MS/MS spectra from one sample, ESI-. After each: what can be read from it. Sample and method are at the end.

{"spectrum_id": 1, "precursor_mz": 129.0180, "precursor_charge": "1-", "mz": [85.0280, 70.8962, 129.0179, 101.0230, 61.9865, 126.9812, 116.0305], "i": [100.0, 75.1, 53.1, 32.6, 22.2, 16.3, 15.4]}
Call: Reads as inorganic or metal-containing ion. A better scan would help confirm this. Confidence 0.78. The spectrum may be mixed. Retention 26.9 min. CE 21.5.

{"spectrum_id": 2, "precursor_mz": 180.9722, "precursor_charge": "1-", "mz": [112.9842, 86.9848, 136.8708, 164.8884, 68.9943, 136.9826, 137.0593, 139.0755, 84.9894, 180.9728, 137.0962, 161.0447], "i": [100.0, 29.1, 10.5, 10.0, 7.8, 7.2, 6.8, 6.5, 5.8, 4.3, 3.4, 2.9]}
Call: Reads as inorganic or metal-containing ion. Confidence 0.80. Retention 26.9 min. CE 21.5.

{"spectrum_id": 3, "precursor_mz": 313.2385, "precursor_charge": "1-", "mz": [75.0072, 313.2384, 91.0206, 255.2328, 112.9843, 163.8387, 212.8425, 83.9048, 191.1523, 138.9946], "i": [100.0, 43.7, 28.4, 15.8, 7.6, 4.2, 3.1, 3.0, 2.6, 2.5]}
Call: Ion C18H33O4-, likely [M-H]- of C18H34O4; structure open. Some main peaks are unassigned, so the spectrum may be mixed. Retention 26.9 min. CE 21.5.

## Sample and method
Source: Solanum lycopersicum
MS platform: Thermo Q Exactive Plus Orbitrap
Material: roots
Strain: Moneymaker
Extract: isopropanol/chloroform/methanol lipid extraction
Treatment: hypoxia (48 h waterlogging)
Method: C30 reversed phase, negative mode
This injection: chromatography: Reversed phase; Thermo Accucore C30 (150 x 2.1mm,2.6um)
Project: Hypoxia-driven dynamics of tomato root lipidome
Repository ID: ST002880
